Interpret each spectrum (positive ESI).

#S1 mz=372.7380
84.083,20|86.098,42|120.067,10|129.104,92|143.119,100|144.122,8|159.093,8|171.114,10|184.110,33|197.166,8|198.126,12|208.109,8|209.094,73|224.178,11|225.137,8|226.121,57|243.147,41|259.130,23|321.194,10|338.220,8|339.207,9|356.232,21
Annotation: By mass alone: 143.119 C7H15N2O+. No confident formula. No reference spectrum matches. tR 190 s.

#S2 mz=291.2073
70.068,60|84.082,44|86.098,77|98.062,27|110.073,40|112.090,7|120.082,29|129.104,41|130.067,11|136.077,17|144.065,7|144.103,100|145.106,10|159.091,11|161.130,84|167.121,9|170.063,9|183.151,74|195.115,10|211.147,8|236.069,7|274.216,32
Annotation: Best ion formula, uncertain: C17H27N2O2+. Much of the strong signal is not assigned to this ion. tR 207 s.

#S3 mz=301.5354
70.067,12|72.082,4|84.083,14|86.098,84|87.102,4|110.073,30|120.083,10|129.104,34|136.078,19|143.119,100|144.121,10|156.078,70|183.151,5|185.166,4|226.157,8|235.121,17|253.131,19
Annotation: No confident formula. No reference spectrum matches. tR 207 s.

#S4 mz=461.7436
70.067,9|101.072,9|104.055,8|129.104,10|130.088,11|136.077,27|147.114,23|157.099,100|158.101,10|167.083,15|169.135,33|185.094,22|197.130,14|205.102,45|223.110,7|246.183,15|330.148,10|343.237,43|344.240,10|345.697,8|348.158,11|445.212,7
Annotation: By mass alone: 169.135 C9H17N2O+, 130.088 C6H12NO2+. No confident formula. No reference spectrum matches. tR 199 s.

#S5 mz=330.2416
70.068,15|84.083,15|86.098,98|103.057,9|110.073,12|120.082,100|127.052,8|129.103,33|130.088,17 [C6H12NO2+]|136.077,19|144.102,13 [C7H14NO2+]|147.115,21|159.092,12 [C10H11N2+]|161.128,10|171.114,17 [C8H15N2O2+]|173.130,13 [C8H17N2O2+]|177.103,21 [C10H13N2O+]|181.099,12 [C9H13N2O2+]|187.147,14|199.109,11 [C9H15N2O3+]|199.182,16 [C11H23N2O+]|201.126,10
Annotation: C16H32N3O4+; most likely C16H31N3O4 as [M+H]+. No structure assigned. This scan alone may not settle the call. tR 209 s.
Possible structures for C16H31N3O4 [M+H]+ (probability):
0.21 Val-Val-Ile, CCC(C)C(NC(=O)C(NC(=O)C(N)C(C)C)C(C)C)C(=O)O
0.07 Val-Val-Leu, CC(C)CC(NC(=O)C(NC(=O)C(N)C(C)C)C(C)C)C(=O)O
0.72 not listed

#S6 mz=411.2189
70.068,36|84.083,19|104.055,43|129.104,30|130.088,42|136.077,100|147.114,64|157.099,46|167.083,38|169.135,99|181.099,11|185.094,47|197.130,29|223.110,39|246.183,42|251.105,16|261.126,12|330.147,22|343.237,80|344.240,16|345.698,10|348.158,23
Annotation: By mass alone: 130.088 C6H12NO2+. No confident formula. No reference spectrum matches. tR 197 s.

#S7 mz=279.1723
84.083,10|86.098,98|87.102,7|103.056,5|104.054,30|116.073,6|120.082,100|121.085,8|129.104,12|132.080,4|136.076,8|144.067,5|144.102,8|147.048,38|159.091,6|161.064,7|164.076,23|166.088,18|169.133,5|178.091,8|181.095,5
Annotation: The ion is C15H23N2O3+. This scan alone may not settle the call. Much of the strong signal is not assigned to this ion. tR 210 s.

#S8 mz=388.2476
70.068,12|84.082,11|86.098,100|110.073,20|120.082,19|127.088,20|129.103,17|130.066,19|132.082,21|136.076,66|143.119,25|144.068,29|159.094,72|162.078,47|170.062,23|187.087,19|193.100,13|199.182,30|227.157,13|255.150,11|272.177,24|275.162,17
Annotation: By mass alone: 143.119 C7H15N2O+, 132.082 C9H10N+, 130.066 C9H8N+, 84.082 C5H10N+. Possible markers: 130.066 (indole methylene). No confident formula. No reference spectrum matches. tR 208 s.

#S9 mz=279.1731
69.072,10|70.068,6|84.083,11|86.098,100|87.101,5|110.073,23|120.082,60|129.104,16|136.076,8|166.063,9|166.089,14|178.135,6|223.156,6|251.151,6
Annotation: The ion is C15H23N2O3+. Much of the strong signal is not assigned to this ion. tR 198 s.

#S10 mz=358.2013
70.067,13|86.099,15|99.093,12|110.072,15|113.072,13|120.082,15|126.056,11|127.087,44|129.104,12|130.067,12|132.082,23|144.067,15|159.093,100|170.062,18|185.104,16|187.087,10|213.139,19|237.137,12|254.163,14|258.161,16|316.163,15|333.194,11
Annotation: By mass alone: 144.067 C6H10NO3+, 132.082 C9H10N+, 127.087 C6H11N2O+, 126.056 C6H8NO2+, 113.072 C5H9N2O+, 99.093 C5H11N2+. No confident formula. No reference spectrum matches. tR 185 s.

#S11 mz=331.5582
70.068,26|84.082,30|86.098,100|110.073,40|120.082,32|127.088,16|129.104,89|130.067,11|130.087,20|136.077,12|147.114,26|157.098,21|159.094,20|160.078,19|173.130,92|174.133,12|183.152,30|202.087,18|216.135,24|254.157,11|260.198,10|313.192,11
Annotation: By mass alone: 130.087 C6H12NO2+, 127.088 C6H11N2O+, 84.082 C5H10N+. Possible markers: 84.082 (lysine or pipecolate immonium). No confident formula. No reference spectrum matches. tR 206 s.

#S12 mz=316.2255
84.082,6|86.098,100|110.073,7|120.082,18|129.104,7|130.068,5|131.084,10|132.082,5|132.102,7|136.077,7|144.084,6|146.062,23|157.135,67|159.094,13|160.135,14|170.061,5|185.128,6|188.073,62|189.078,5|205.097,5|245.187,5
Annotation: Best ion formula, uncertain: C15H30N3O4+. This scan alone may not settle the call. Much of the strong signal is not assigned to this ion. tR 213 s.

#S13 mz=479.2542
70.067,19|86.097,21 [C5H12N+]|110.072,93 [C5H8N3+]|120.083,43|136.078,43|146.120,17|157.099,27 [C7H13N2O2+]|159.094,17|169.136,84|185.095,30 [C11H11N3+•]|186.125,18 [C8H16N3O2+]|197.130,57 [C10H17N2O2+]|230.139,31 [C11H20NO4+]|235.121,100 [C11H15N4O2+]|245.187,18 [C12H25N2O3+]|269.116,24 [C12H17N2O5+]|288.186,21 [C17H24N2O2+•]|316.180,83 [C21H22N3+]|342.243,29 [C22H32NO2+]|366.169,48|461.290,93|462.293,27
Annotation: C23H35N4O7+; most likely C23H34N4O7 as [M+H]+. No structure assigned. This scan alone may not settle the call. tR 203 s.

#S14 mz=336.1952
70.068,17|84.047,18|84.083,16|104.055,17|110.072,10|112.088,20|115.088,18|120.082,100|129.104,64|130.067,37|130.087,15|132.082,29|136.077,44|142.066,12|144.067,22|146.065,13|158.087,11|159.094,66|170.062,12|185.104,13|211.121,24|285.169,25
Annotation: By mass alone: 144.067 C6H10NO3+, 142.066 C10H8N+, 132.082 C9H10N+. No confident formula. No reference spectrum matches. tR 190 s.

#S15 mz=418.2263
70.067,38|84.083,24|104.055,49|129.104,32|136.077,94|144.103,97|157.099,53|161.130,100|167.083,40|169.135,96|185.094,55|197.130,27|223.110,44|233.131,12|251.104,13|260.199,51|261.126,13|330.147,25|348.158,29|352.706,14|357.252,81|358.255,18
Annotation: By mass alone: 169.135 C9H17N2O+, 144.103 C7H14NO2+. No confident formula. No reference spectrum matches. tR 211 s.

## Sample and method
Source given for the study: food metagenome
MS platform: maXis
Extract: ethanol-water (19:1)
Material: Kiwi_fruit_raw
Method: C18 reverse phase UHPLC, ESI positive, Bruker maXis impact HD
Setting: solid material, frozen
Food category: food_source_plant
Project: GFOP - Food - Beverage - Data set 1
Keywords: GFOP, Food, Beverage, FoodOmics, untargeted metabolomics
